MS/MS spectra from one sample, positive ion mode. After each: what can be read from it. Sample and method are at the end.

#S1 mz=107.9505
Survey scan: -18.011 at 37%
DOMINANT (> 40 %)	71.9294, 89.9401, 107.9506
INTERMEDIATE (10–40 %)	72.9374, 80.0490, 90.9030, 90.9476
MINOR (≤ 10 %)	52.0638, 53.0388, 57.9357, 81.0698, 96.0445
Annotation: Reads as inorganic or metal-containing ion. It comes off at 1.7 min. Energy setting: 32.

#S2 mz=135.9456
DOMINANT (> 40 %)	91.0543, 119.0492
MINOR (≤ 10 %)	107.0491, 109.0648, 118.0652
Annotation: Reads as inorganic or metal-containing ion. A better scan would help confirm this. The spectrum may be mixed. It comes off at 1.6 min. Energy setting: 32.

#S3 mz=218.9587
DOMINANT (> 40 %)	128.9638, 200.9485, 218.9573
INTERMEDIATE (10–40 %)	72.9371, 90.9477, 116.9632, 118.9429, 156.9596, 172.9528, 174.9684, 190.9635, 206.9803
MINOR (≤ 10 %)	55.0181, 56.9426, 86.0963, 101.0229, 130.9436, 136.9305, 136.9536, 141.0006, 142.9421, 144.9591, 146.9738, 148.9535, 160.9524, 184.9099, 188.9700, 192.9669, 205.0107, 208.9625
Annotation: Reads as inorganic or metal-containing ion. It comes off at 1.6 min. Energy setting: 32.

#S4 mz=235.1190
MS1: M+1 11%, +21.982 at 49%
DOMINANT (> 40 %)	235.1205 [C11H15N4O2+ precursor]
INTERMEDIATE (10–40 %)	110.0722 [C5H8N3+ histidine immonium]
MINOR (≤ 10 %)	53.9915, 70.0658 [C4H8N+ pyrrolinium (proline/pyrrolidine immonium)], 102.0551 [C4H8NO2+], 140.9070, 160.0597, 162.1038, 166.0617 [C7H8N3O2+ (loss of C4H7N)], 179.1066, 207.1225
Annotation: [M+H]+ of C11H14N4O2, probably Cyclo(his-pro), O=C1C(Cc2cnc[nH]2)N=C(O)C2CCCN12. Class: Carboxylic acids and derivatives. It comes off at 1.6 min. Energy setting: 32.
Candidates for C11H14N4O2 [M+H]+, with the chance of each: 77% Cyclo(his-pro), O=C1C(Cc2cnc[nH]2)N=C(O)C2CCCN12; 4% C=CCC1NC(=O)C(Cc2cnc[nH]2)NC1=O (in silico); 19% none of these

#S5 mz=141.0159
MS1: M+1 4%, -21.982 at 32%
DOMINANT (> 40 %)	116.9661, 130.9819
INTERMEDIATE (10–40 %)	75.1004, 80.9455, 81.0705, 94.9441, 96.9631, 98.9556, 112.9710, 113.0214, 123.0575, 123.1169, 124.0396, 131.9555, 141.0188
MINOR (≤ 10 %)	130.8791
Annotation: Reads as inorganic or metal-containing ion. It comes off at 1.6 min. Energy setting: 32.

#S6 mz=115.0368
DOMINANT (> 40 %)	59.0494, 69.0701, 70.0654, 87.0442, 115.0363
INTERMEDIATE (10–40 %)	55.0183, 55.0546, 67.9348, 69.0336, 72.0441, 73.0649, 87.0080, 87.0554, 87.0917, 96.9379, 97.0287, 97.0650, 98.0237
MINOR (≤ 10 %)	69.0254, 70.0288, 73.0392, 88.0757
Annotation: Small ions: 73.0392 C2H5N2O+, 70.0288 C3H4NO+, 59.0494 C3H7O+. The spectrum may be mixed. It comes off at 1.7 min. Energy setting: 32.

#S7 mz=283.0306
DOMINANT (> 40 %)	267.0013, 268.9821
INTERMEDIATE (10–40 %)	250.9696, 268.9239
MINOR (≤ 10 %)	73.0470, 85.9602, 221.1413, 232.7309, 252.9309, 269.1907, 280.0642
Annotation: Reads as inorganic or metal-containing ion. The spectrum may be mixed. It comes off at 1.7 min. Energy setting: 32.

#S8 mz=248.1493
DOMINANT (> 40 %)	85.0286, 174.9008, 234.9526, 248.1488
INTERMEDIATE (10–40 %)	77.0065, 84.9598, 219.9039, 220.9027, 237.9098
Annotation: Ion formula C11H22NO5+; adduct and structure open. A better scan would help confirm this. Some main peaks are unassigned, so the spectrum may be mixed. It comes off at 1.7 min. Energy setting: 32.

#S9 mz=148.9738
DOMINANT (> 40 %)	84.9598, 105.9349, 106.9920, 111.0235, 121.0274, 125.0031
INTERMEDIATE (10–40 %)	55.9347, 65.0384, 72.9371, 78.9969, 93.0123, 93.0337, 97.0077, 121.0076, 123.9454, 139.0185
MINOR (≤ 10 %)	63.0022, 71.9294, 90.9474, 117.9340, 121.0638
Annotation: Unassigned. The spectrum may be mixed. It comes off at 1.7 min. Energy setting: 32.

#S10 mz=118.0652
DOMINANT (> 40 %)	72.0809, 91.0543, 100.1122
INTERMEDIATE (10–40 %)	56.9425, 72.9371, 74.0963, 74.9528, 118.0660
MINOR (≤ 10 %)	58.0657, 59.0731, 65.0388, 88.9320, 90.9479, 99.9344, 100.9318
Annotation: Ion formula C8H8N+; adduct and structure open. The spectrum may be mixed. It comes off at 1.6 min. Energy setting: 32.

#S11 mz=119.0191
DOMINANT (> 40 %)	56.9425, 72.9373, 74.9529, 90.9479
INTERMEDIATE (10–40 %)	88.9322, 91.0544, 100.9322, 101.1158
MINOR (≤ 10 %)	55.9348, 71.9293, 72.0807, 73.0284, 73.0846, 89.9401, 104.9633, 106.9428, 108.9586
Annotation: Reads as inorganic or metal-containing ion. The spectrum may be mixed. It comes off at 1.7 min. Energy setting: 32.

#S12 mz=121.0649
DOMINANT (> 40 %)	84.9599, 121.0650 [C8H9O+ precursor]
INTERMEDIATE (10–40 %)	91.0546 [C7H7+ (loss of CH2O)], 93.0703 [C7H9+ (loss of CO)], 103.0544 [C8H7+ (loss of H2O)], 111.0236
MINOR (≤ 10 %)	53.0390 [C4H5+ (loss of C4H4O)], 58.9428, 78.9974, 93.0127, 97.0076
Annotation: Ion formula C8H9O+; adduct and structure open. The spectrum may be mixed. It comes off at 1.6 min. Energy setting: 32.

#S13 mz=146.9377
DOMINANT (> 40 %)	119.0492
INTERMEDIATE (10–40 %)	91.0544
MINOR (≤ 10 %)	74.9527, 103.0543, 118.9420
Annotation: Reads as inorganic or metal-containing ion. A better scan would help confirm this. The spectrum may be mixed. It comes off at 1.6 min. Energy setting: 32.

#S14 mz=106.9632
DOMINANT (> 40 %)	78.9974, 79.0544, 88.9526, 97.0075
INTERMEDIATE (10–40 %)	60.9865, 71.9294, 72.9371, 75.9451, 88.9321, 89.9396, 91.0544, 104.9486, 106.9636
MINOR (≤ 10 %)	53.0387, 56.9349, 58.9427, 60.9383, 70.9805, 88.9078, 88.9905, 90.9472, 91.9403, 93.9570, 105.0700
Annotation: Reads as inorganic or metal-containing ion. The spectrum may be mixed. It comes off at 1.7 min. Energy setting: 32.

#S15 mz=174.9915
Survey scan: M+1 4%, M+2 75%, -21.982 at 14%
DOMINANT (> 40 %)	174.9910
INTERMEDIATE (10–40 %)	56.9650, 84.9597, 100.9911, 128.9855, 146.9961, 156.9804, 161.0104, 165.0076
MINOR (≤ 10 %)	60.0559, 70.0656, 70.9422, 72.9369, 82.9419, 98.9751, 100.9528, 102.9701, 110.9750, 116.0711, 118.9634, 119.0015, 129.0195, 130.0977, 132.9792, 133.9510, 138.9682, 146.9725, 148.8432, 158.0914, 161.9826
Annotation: Probably not a sample metabolite as such: calcium adduct ion, CaC5H6NO2Na+. It comes off at 1.6 min. Energy setting: 32.

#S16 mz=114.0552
DOMINANT (> 40 %)	68.0498 [C4H6N+ (loss of CH2O2)], 71.0324, 97.0117, 114.0540 [C5H8NO2+ precursor]
INTERMEDIATE (10–40 %)	55.0182 [C3H3O+ (loss of C2H5NO)], 69.0702, 70.0291 [C3H4NO+ (loss of C2H4O)], 70.0654 [C4H8N+ (loss of CO2)], 79.0544, 82.0286 [C4H4NO+ (loss of CH4O)], 86.0603 [C4H8NO+ (loss of CO)], 86.0718, 87.0442 [C4H7O2+ (loss of HCN)], 96.0440 [C5H6NO+ (loss of H2O)], 96.0808, 96.9377, 97.0276 [C5H5O2+ (loss of NH3)], 97.0648
MINOR (≤ 10 %)	58.0649 [C3H8N+ (loss of C2O2)], 69.0337 [C4H5O+ (loss of CH3NO)], 96.0082
Annotation: C5H8NO2+; most likely C5H7NO2 as [M+H]+. No structure assigned. The spectrum may be mixed. It comes off at 1.7 min. Energy setting: 32.

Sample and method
Sample origin: Homo sapiens
Acquired on: Thermo Q Exactive HF-X Orbitrap
Material: NIST SRM 1950 blood plasma
Run type: standard
Run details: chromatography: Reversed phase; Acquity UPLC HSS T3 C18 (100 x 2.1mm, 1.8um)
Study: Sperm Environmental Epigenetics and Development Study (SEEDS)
